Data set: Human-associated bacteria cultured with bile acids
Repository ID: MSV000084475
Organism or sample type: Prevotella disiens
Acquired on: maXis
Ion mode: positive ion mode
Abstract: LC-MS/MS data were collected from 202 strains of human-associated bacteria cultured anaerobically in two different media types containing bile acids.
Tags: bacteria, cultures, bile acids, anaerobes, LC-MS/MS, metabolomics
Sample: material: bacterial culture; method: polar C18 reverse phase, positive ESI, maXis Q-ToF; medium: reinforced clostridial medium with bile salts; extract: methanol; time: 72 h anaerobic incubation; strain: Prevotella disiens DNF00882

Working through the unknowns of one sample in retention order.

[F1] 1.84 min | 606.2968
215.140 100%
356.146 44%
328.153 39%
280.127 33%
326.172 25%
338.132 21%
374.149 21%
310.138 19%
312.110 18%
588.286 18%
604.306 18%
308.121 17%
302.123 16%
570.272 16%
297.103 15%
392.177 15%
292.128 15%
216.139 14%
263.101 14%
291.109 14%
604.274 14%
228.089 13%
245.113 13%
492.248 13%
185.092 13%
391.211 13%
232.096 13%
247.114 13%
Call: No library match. No formula scored well. Losses from the precursor: H2O to 588.286.

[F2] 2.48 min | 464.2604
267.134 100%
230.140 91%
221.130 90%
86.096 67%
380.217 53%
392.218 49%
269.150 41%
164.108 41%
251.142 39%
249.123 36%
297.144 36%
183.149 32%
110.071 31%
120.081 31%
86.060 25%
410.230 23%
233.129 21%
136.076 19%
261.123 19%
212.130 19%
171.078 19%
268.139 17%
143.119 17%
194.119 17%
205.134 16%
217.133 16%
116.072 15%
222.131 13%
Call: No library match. No formula scored well. Losses from the precursor: 3 H2O to 410.230. Fragments with one fitting formula: 164.108 C10H14NO+, 136.076 C8H10NO+, 120.081 C8H10N+, 116.072 C5H10NO2+, 86.096 C5H12N+, 86.060 C4H8NO+.

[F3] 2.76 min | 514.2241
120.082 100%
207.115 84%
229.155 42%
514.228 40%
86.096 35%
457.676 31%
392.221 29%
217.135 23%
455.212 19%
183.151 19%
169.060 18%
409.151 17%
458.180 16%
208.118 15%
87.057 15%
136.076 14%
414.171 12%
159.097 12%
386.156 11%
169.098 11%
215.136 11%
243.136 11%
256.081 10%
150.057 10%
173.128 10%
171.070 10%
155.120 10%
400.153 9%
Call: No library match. No formula scored well. Fragments with one fitting formula: 169.060 C7H9N2O3+, 136.076 C8H10NO+, 120.082 C8H10N+, 86.096 C5H12N+.

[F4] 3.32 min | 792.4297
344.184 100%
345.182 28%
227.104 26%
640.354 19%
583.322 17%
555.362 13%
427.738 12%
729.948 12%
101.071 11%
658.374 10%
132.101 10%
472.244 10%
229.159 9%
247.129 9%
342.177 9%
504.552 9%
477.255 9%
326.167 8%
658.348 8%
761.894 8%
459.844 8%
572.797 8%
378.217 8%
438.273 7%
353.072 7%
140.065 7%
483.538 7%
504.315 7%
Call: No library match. No formula scored well. Fragments with one fitting formula: 101.071 C4H9N2O+.

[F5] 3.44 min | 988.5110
988.512 100% precursor
841.451 9% C42H67NO16+•
374.183 8% C17H28NO8+
916.926 7%
946.549 7%
970.406 6%
144.006 6% C5H4O5+•
473.291 6% C28H41O6+
614.313 6%
288.125 6% C16H18NO4+
945.514 6%
84.044 6% C4H6NO+
317.165 6%
819.094 6%
165.004 5% C4H5O7+
427.264 5% C30H35O2+
775.179 5%
820.856 5%
618.003 5%
841.635 5%
960.440 5%
864.755 5%
268.134 5% C17H18NO2+
415.970 5% C10H8O18+•
270.149 5% C17H20NO2+
467.127 5%
922.226 5%
512.969 5%
Call: Tentative composition C48H78NO20+.

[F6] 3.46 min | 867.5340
473.275 100%
296.198 31% C15H26N3O3+
197.129 23% C10H17N2O2+
376.228 22% C25H30NO2+
474.278 19%
867.523 17%
492.323 10% C30H42N3O3+
395.266 10%
217.131 9%
475.275 9%
294.181 9% C15H24N3O3+
302.168 8% C8H24N5O7+
279.169 8%
198.130 7%
195.110 7%
572.355 6%
120.080 6%
126.056 6% C6H8NO2+
245.133 5%
227.108 5% C15H15O2+
464.327 5% C29H42N3O2+
249.111 5%
821.024 4%
790.257 4%
396.273 4%
272.126 4% C12H14N7O+
356.178 4%
525.300 4%
Call: Likely formula C45H70N8O9 ([M+H]+, ion C45H71N8O9+).

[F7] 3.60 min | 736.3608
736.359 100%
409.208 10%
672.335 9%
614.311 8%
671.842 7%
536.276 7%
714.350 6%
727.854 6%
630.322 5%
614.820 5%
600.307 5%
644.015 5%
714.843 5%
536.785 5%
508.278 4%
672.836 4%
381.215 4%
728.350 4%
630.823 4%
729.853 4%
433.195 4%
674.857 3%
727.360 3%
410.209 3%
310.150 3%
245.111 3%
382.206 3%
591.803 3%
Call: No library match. No formula scored well.
